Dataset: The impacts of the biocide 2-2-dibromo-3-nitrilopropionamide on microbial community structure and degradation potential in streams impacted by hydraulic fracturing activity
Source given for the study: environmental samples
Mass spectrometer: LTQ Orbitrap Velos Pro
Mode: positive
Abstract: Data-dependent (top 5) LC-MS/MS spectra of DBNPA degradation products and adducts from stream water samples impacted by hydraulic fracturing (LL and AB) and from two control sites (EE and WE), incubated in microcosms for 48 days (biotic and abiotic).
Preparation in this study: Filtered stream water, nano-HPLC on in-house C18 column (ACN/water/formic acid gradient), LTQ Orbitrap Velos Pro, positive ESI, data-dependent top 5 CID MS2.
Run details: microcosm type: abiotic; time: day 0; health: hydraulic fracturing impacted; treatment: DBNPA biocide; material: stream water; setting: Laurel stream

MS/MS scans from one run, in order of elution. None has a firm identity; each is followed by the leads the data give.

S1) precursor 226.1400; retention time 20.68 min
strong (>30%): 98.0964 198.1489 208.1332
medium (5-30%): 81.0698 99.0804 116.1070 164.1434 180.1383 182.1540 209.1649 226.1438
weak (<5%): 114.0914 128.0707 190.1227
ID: Low-mass fragments fit 98.0964 C6H12N+.

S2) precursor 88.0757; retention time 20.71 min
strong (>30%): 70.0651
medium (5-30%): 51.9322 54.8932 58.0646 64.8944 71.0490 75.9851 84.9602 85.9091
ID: Precursor loses NH3 to 71.0490, H2O to 70.0651, CH2O to 58.0646. C4H10NO+; most likely C4H9NO as [M+H]+. No structure assigned.

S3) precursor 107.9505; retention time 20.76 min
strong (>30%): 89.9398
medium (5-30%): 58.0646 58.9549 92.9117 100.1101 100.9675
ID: Precursor loses H2O to 89.9398.

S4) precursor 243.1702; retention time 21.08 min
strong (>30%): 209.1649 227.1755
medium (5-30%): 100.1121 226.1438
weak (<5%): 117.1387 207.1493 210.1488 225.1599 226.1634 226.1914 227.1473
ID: Tentative composition C12H23N2O3+.

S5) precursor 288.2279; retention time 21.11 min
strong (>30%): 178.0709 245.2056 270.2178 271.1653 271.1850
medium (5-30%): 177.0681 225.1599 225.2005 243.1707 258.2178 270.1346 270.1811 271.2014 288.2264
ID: Precursor loses NH3 to 271.2014, H2O to 270.2178, CH2O to 258.2178, C2H7N to 243.1707.

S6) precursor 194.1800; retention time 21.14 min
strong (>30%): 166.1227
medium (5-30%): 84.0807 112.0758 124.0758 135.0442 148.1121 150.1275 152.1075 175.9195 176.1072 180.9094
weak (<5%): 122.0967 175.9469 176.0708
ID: Unassigned.

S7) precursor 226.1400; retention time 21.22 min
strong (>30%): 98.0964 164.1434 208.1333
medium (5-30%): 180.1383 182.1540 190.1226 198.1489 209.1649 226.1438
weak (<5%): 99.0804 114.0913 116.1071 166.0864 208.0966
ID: Low-mass fragments fit 98.0964 C6H12N+.

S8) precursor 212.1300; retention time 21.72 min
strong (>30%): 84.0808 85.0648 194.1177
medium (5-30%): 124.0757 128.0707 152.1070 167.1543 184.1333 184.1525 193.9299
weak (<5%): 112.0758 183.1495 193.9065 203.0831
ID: Low-mass fragments fit 84.0808 C5H10N+.

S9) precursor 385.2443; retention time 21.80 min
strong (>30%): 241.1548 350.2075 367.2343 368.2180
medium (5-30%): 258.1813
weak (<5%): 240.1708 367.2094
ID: Precursor loses NH3 to 368.2180, H2O to 367.2343, H2O + NH3 to 350.2075. Peaks explained: 368.2180 C18H30N3O5+, 367.2343 C18H31N4O4+, 350.2075 C18H28N3O4+, 258.1813 C12H24N3O3+, 241.1548 C12H21N2O3+. C18H33N4O5+; most likely C18H32N4O5 as [M+H]+. No structure assigned.

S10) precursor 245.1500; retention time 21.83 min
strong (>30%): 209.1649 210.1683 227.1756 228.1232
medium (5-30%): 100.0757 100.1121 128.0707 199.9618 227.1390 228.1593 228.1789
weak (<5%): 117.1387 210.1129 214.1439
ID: Precursor loses NH3 to 228.1232, H2O to 227.1390. Tentative composition C11H21N2O4+. Some main peaks are unassigned, so the spectrum may be mixed.

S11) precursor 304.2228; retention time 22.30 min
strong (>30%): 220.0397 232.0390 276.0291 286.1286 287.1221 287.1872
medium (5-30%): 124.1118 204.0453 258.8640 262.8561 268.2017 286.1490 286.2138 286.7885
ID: Precursor loses H2O to 286.2138, 2 H2O to 268.2017. Low-mass fragments fit 124.1118 C8H14N+.

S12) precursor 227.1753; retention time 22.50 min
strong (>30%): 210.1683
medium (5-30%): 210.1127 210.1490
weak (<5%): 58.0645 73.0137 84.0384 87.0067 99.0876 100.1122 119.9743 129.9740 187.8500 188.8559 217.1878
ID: Precursor loses NH3 to 210.1490. Tentative composition C12H23N2O2+. Another ion of the same compound would help confirm this. Some main peaks are unassigned, so the spectrum may be mixed.

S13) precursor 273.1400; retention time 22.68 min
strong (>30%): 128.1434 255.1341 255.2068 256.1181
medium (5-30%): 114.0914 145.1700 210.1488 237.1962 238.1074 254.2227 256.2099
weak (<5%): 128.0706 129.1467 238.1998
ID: Low-mass fragments fit 128.1434 C8H18N+.

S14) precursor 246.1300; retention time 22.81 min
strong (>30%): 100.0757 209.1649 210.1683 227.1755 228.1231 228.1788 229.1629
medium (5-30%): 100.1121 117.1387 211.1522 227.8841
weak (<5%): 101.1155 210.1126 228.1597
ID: Low-mass fragments fit 100.1121 C6H14N+.

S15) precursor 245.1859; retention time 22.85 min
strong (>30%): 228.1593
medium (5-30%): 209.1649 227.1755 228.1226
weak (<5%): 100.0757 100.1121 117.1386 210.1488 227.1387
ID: Precursor loses NH3 to 228.1593, H2O to 227.1755, 2 H2O to 209.1649. C12H25N2O3+; most likely C12H24N2O3 as [M+H]+. No structure assigned. This scan alone may not settle the call.
Candidates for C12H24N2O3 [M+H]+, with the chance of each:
- 6-(6-aminohexylamino)-6-oxohexanoic acid, NCCCCCCNC(=O)CCCCC(=O)O (in silico) (0.12)
- other (0.88)

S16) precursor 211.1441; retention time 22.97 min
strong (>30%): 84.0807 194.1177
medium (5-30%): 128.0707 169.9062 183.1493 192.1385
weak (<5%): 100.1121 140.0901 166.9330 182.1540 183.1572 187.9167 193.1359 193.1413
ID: Precursor loses NH3 to 194.1177. Assigned ions: 194.1177 C11H16NO2+, 183.1493 C10H19N2O+, 128.0707 C6H10NO2+, 84.0807 C5H10N+. C11H19N2O2+; most likely C11H18N2O2 as [M+H]+. No structure assigned.

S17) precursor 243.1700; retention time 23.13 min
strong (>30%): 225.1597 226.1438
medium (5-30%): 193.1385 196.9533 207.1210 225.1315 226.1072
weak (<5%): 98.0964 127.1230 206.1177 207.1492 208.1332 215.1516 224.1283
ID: Precursor loses NH3 to 226.1438, H2O to 225.1597. Fragment formulas: 226.1438 C12H20NO3+, 225.1597 C12H21N2O2+, 208.1332 C12H18NO2+. C12H23N2O3+; most likely C12H22N2O3 as [M+H]+. No structure assigned.
Candidates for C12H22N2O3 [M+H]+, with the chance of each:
- NCCCCCCNC(=O)CC=CCC(=O)O (in silico) (0.14)
- other (0.86)

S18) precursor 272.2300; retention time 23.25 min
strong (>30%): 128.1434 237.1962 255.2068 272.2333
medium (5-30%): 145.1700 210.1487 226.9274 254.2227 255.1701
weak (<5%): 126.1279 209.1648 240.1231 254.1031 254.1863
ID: Low-mass fragments fit 145.1700 C8H21N2+.

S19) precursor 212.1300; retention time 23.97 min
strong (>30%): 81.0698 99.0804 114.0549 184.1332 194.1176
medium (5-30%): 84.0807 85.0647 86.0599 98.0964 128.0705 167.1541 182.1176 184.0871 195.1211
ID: Low-mass fragments fit 114.0549 C5H8NO2+, 98.0964 C6H12N+, 86.0599 C4H8NO+, 84.0807 C5H10N+, 81.0698 C6H9+.

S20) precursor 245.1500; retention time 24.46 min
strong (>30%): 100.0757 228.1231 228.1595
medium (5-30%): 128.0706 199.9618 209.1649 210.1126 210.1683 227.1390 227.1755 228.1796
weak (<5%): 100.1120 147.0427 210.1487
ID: Precursor loses NH3 to 228.1231, H2O to 227.1390. Tentative composition C11H21N2O4+.

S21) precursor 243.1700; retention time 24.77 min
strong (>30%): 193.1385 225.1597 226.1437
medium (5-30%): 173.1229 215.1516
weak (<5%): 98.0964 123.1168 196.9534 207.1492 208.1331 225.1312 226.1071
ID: Precursor loses NH3 to 226.1437, H2O to 225.1597. C12H23N2O3+; most likely C12H22N2O3 as [M+H]+. No structure assigned.
Candidates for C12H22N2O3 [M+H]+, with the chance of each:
- NCCCCCCNC(=O)CC=CCC(=O)O (in silico) (0.13)
- other (0.87)

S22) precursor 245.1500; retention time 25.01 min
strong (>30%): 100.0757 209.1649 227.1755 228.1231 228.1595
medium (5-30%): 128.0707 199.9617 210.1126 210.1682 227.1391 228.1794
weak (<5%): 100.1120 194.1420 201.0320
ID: Precursor loses NH3 to 228.1231, H2O to 227.1391. Tentative composition C11H21N2O4+.

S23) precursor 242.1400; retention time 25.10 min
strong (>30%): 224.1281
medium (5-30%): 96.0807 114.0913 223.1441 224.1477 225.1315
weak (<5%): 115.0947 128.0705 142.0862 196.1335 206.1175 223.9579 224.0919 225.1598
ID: Fragment formulas: 224.1281 C12H18NO3+, 114.0913 C6H12NO+, 96.0807 C6H10N+. C12H20NO4+; most likely C12H19NO4 as [M+H]+. No structure assigned.

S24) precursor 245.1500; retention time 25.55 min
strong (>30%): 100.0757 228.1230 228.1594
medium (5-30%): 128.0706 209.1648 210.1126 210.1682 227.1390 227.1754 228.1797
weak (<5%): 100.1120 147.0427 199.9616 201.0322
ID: Precursor loses NH3 to 228.1230, H2O to 227.1390. Fragment formulas: 228.1230 C11H18NO4+, 227.1390 C11H19N2O3+, 210.1126 C11H16NO3+, 128.0706 C6H10NO2+, 100.0757 C5H10NO+. Tentative composition C11H21N2O4+.

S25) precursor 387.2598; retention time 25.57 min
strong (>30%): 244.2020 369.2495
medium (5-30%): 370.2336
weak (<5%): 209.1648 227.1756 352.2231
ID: Precursor loses NH3 to 370.2336, H2O to 369.2495. Fragment formulas: 370.2336 C18H32N3O5+, 369.2495 C18H33N4O4+, 244.2020 C12H26N3O2+. C18H35N4O5+; most likely C18H34N4O5 as [M+H]+. No structure assigned. Class: Carboxylic acids and derivatives.

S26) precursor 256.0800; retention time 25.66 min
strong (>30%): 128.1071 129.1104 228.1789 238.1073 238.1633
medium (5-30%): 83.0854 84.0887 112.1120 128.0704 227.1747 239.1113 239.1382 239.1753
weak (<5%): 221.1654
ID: Low-mass fragments fit 83.0854 C6H11+.

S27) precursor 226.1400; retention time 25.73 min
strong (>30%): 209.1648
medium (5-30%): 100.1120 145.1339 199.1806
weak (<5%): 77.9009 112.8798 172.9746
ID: Low-mass fragments fit 100.1120 C6H14N+.

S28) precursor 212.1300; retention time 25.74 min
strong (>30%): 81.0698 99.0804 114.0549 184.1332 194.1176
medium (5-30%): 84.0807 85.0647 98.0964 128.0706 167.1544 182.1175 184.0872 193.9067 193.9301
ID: Low-mass fragments fit 114.0549 C5H8NO2+, 98.0964 C6H12N+, 84.0807 C5H10N+, 81.0698 C6H9+.

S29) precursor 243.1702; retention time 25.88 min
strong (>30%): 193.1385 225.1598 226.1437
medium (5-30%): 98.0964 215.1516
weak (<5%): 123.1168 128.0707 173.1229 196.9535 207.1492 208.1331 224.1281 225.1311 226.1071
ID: Precursor loses NH3 to 226.1437, H2O to 225.1598. Assigned ions: 226.1437 C12H20NO3+, 225.1598 C12H21N2O2+, 98.0964 C6H12N+. C12H23N2O3+; most likely C12H22N2O3 as [M+H]+. No structure assigned.
Candidates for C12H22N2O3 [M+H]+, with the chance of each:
- NCCCCCCNC(=O)CC=CCC(=O)O (in silico) (0.14)
- other (0.86)
